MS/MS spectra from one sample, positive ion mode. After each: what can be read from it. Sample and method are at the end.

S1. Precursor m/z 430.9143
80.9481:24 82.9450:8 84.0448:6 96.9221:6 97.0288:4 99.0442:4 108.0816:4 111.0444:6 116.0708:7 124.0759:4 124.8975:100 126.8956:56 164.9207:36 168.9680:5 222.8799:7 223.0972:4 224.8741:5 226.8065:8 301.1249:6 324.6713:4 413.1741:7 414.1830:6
Reads as inorganic or metal-containing ion. RT = 0.6 min

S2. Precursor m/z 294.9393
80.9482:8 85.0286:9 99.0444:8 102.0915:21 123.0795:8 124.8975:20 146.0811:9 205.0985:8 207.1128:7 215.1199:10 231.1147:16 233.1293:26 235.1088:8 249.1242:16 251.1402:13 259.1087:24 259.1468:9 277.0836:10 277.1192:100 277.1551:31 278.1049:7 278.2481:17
Reads as inorganic or metal-containing ion. This scan alone may not settle the call. RT = 0.6 min

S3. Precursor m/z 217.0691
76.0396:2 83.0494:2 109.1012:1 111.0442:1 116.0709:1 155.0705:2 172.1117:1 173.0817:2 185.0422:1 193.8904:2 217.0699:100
Tentative composition C7H14NaO6+. This scan alone may not settle the call. RT = 0.6 min

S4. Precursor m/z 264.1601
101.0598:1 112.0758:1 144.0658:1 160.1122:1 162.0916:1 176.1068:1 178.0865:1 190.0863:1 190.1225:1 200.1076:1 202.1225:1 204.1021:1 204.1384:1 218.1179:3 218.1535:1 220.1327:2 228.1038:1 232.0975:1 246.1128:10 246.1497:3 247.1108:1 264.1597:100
The ion is C15H22NO3+. RT = 0.7 min.
Annotated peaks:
264.1597 = precursor
246.1497 = C15H20NO2+ (loss of H2O)
220.1327 = C13H18NO2+ (loss of C2H4O)
218.1535 = C14H20NO+ (loss of CH2O2)
218.1179 = C13H16NO2+ (loss of C2H6O)
204.1384 = C13H18NO+ (loss of C2H4O2)
204.1021 = C12H14NO2+ (loss of C3H8O)
202.1225 = C13H16NO+ (loss of C2H6O2)
200.1076 = C13H14NO+ (loss of C2H8O2)
190.1225 = C12H16NO+ (loss of C3H6O2)
190.0863 = C11H12NO2+ (loss of C4H10O)
178.0865 = C10H12NO2+ (loss of C5H10O)
176.1068 = C11H14NO+ (loss of C4H8O2)
162.0916 = C10H12NO+
160.1122 = C11H14N+
144.0658 = C6H10NO3+
112.0758 = C6H10NO+
101.0598 = C5H9O2+

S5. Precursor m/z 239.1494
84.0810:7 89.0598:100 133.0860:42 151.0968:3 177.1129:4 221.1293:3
[M+H]+ of C10H22O6, probably pentaethylene glycol, OCCOCCOCCOCCOCCO. Class: Organooxygen compounds. RT = 0.7 min.
Ranked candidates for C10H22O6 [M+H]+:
pentaethylene glycol, OCCOCCOCCOCCOCCO: 85%
something else: 15%
Annotated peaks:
133.0860 = C6H13O3+
89.0598 = C4H9O2+

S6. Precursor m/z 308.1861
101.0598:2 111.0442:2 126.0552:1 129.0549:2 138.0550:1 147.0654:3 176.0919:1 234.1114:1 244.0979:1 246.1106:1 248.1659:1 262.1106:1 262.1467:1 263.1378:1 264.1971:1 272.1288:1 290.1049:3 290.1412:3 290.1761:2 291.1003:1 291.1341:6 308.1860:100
The ion is C17H26NO4+. This scan alone may not settle the call. RT = 0.7 min.
Annotated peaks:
308.1860 = precursor
290.1761 = C17H24NO3+ (loss of H2O)
176.0919 = C7H14NO4+
138.0550 = C7H8NO2+
126.0552 = C6H8NO2+
111.0442 = C6H7O2+
101.0598 = C5H9O2+

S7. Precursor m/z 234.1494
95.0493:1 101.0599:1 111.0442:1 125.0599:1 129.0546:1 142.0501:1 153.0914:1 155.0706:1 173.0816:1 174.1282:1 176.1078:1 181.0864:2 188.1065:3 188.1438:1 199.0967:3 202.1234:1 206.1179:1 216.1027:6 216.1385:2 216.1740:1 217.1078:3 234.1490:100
The ion is C14H20NO2+. This scan alone may not settle the call. RT = 0.7 min

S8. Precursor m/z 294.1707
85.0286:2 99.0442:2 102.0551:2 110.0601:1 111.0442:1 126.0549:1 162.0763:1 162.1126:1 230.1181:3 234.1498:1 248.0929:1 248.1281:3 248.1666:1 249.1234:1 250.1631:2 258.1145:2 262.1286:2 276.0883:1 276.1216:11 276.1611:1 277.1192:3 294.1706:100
The ion is C16H24NO4+. This scan alone may not settle the call. RT = 0.7 min

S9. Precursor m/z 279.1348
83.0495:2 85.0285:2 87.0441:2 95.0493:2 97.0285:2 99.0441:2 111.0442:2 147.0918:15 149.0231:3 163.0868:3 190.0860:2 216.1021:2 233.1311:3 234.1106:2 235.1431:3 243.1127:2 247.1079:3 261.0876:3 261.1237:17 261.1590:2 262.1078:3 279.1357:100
Ion C14H19N2O4+, likely [M+H]+ of C14H18N2O4; structure open. RT = 0.8 min.
Annotated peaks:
279.1357 = precursor
262.1078 = C14H16NO4+ (loss of NH3)
261.1237 = C14H17N2O3+ (loss of H2O)
247.1079 = C13H15N2O3+ (loss of CH4O)
243.1127 = C14H15N2O2+ (loss of 2 H2O)
216.1021 = C13H14NO2+ (loss of CH5NO2)
190.0860 = C11H12NO2+ (loss of C3H7NO2)
163.0868 = C9H11N2O+
149.0231 = C8H5O3+
147.0918 = C9H11N2+
111.0442 = C6H7O2+
99.0441 = C5H7O2+
97.0285 = C5H5O2+
95.0493 = C6H7O+
87.0441 = C4H7O2+
85.0285 = C4H5O2+
83.0495 = C5H7O+

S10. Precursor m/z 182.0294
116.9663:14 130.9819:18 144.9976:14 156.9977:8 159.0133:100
Reads as inorganic or metal-containing ion. This scan alone may not settle the call. RT = 0.8 min

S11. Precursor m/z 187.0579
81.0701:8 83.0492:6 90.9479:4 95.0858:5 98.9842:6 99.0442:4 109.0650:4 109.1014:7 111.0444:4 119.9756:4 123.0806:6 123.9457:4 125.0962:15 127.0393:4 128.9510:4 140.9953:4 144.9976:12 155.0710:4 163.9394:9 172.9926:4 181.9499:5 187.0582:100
Tentative composition C6H12NaO5+. This scan alone may not settle the call. RT = 0.8 min

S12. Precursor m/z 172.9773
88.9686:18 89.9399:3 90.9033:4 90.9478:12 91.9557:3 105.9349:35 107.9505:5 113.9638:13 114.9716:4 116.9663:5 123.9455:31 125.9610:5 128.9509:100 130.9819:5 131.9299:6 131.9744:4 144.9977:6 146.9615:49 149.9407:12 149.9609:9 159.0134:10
Reads as inorganic or metal-containing ion. RT = 0.8 min

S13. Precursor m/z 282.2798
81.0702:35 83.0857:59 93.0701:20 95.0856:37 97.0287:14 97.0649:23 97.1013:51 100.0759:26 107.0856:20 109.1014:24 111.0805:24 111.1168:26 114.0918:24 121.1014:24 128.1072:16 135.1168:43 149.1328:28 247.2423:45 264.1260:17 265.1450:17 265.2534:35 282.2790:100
A weak lead: FA 18:1 amide, C18H35NO, [M+H]+. RT = 0.9 min.
Annotated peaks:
282.2790 = precursor
265.2534 = C18H33O+ (loss of NH3)
247.2423 = C18H31+ (loss of H2O + NH3)
149.1328 = C11H17+
135.1168 = C10H15+
128.1072 = C7H14NO+
121.1014 = C9H13+
114.0918 = C6H12NO+
111.1168 = C8H15+
111.0805 = C7H11O+
109.1014 = C8H13+
107.0856 = C8H11+
100.0759 = C5H10NO+
97.1013 = C7H13+
97.0649 = C6H9O+
95.0856 = C7H11+
93.0701 = C7H9+
83.0857 = C6H11+
81.0702 = C6H9+

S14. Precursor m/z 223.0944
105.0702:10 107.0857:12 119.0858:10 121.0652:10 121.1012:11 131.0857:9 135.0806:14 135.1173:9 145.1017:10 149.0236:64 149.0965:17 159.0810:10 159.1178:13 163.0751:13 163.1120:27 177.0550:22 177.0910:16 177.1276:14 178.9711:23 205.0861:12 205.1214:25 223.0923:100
By mass alone: 121.1012 C9H13+, 107.0857 C8H11+. No confident formula. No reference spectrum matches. RT = 0.9 min

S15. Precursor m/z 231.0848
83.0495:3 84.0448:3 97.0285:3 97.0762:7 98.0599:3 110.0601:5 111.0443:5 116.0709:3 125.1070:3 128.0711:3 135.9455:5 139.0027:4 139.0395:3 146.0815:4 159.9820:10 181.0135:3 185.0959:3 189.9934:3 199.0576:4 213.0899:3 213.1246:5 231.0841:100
Precursor loses CH4O to 199.0576. By mass alone: 128.0711 C6H10NO2+, 111.0443 C6H7O2+, 110.0601 C6H8NO+, 98.0599 C5H8NO+, 97.0762 C5H9N2+, 97.0285 C5H5O2+, 84.0448 C4H6NO+, 83.0495 C5H7O+. Commonly read as 84.0448 (glutamate or glutamine fragment), though other structures fit. No confident formula. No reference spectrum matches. RT = 0.9 min

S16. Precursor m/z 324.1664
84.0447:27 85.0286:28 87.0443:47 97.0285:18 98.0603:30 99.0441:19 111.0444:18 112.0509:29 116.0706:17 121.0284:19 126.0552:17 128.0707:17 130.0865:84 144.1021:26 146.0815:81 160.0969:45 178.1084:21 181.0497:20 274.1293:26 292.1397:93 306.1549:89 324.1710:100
Precursor loses H2O to 306.1549, CH4O to 292.1397, C6H10O4 to 178.1084, C6H12O6 to 144.1021. Ranked ion formulas (unconfirmed): C13H26NO8+, score 0.79. Assuming C13H26NO8+: fragment formulas: 306.1549 C13H24NO7+, 292.1397 C12H22NO7+, 274.1293 C12H20NO6+, 178.1084 C7H16NO4+, 160.0969 C7H14NO3+, 146.0815 C6H12NO3+, 144.1021 C7H14NO2+, 130.0865 C6H12NO2+, 128.0707 C6H10NO2+, 126.0552 C6H8NO2+, 121.0284 C7H5O2+, 116.0706 C5H10NO2+, 111.0444 C6H7O2+, 99.0441 C5H7O2+, 98.0603 C5H8NO+, 97.0285 C5H5O2+, 87.0443 C4H7O2+, 85.0286 C4H5O2+, 84.0447 C4H6NO+. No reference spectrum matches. RT = 0.9 min

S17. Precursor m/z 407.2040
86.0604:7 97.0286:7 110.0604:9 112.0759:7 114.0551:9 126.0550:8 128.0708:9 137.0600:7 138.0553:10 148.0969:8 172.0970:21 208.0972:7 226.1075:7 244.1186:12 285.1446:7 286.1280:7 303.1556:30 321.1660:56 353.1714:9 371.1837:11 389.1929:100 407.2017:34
Precursor loses H2O to 389.1929, 2 H2O to 371.1837. By mass alone: 172.0970 C8H14NO3+, 148.0969 C6H14NO3+, 138.0553 C7H8NO2+, 137.0600 C8H9O2+, 128.0708 C6H10NO2+, 126.0550 C6H8NO2+, 114.0551 C5H8NO2+, 112.0759 C6H10NO+, 110.0604 C6H8NO+, 97.0286 C5H5O2+, 86.0604 C4H8NO+. No confident formula. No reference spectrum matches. RT = 0.9 min

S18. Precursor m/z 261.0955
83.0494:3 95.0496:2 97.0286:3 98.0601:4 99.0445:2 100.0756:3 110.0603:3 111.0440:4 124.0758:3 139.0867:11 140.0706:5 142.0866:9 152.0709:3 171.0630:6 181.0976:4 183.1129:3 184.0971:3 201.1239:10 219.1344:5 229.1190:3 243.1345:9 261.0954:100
By mass alone: 152.0709 C8H10NO2+, 142.0866 C7H12NO2+, 140.0706 C7H10NO2+, 139.0867 C7H11N2O+, 124.0758 C7H10NO+, 111.0440 C6H7O2+, 110.0603 C6H8NO+, 100.0756 C5H10NO+, 99.0445 C5H7O2+, 98.0601 C5H8NO+, 97.0286 C5H5O2+, 95.0496 C6H7O+, 83.0494 C5H7O+. No confident formula. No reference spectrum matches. RT = 0.9 min

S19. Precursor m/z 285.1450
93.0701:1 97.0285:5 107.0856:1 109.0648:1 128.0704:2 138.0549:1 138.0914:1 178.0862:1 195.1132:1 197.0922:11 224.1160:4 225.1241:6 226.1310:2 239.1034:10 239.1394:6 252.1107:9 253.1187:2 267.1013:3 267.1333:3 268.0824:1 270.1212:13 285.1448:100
[M+H]+ of C13H20N2O5, probably Palythene, CC=CNC1=C(OC)C(=NCC(=O)O)CC(O)(CO)C1. Class: Carboxylic acids and derivatives. RT = 0.9 min.
Ranked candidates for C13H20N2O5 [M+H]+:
Palythene, CC=CNC1=C(OC)C(=NCC(=O)O)CC(O)(CO)C1: 73%
something else: 27%
Annotated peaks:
285.1448 = precursor
270.1212 = C12H18N2O5+•
267.1333 = C13H19N2O4+ (loss of H2O)
253.1187 = C12H17N2O4+ (loss of CH4O)
252.1107 = C12H16N2O4+•
239.1394 = C12H19N2O3+ (loss of CH2O2)
239.1034 = C11H15N2O4+ (loss of C2H6O)
226.1310 = C11H18N2O3+•
225.1241 = C11H17N2O3+ (loss of C2H4O2)
224.1160 = C11H16N2O3+•
197.0922 = C9H13N2O3+ (loss of C4H8O2)
195.1132 = C10H15N2O2+ (loss of C3H6O3)
178.0862 = C10H12NO2+
138.0914 = C8H12NO+
138.0549 = C7H8NO2+
128.0704 = C6H10NO2+
109.0648 = C7H9O+
107.0856 = C8H11+
97.0285 = C5H5O2+
93.0701 = C7H9+

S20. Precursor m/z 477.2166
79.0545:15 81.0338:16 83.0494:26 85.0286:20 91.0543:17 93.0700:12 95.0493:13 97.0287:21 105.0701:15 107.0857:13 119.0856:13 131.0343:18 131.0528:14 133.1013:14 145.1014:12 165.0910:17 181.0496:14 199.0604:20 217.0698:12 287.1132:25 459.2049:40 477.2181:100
By mass alone: 145.1014 C11H13+, 133.1013 C10H13+, 131.0343 C5H7O4+, 119.0856 C9H11+, 107.0857 C8H11+, 105.0701 C8H9+, 97.0287 C5H5O2+, 95.0493 C6H7O+, 93.0700 C7H9+, 91.0543 C7H7+, 85.0286 C4H5O2+, 83.0494 C5H7O+, 81.0338 C5H5O+, 79.0545 C6H7+. Commonly read as 91.0543 (benzyl or tropylium), though other structures fit. Ranked ion formulas (unconfirmed): C22H37O9S+, score 0.16. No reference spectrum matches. RT = 1.0 min

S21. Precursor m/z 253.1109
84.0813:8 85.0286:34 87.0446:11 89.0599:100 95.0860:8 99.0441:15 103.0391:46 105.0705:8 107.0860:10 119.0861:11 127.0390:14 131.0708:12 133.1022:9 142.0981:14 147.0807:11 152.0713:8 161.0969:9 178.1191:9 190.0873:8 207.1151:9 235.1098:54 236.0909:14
By mass alone: 142.0981 C6H12N3O+, 131.0708 C6H11O3+, 119.0861 C9H11+, 107.0860 C8H11+, 103.0391 C4H7O3+, 95.0860 C7H11+, 89.0599 C4H9O2+, 87.0446 C4H7O2+, 84.0813 C5H10N+. Commonly read as 89.0599 (polyethylene glycol unit), though other structures fit. No confident formula. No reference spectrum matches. RT = 1.0 min

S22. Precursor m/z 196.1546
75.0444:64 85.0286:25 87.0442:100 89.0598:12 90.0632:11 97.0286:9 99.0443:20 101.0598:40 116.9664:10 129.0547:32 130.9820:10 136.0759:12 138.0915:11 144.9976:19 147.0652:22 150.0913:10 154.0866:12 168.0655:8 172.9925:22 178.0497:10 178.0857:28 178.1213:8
Ion C8H22NO4+, likely [M+NH4]+ of C8H18O4; structure open. RT = 1.0 min.
Annotated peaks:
101.0598 = C5H9O2+ (loss of C3H13NO2)
99.0443 = C5H7O2+ (loss of C3H15NO2)
89.0598 = C4H9O2+
87.0442 = C4H7O2+
85.0286 = C4H5O2+
75.0444 = C3H7O2+

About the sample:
Source given for the study: environmental samples
Mass spectrometer: Q Exactive
Study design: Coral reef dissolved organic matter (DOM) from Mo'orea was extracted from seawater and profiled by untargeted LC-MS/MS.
Setting: coral reef, Mo'orea
Method: Q Exactive LC-MS/MS, PPL extract
Material: seawater DOM (PPL extract)
Title: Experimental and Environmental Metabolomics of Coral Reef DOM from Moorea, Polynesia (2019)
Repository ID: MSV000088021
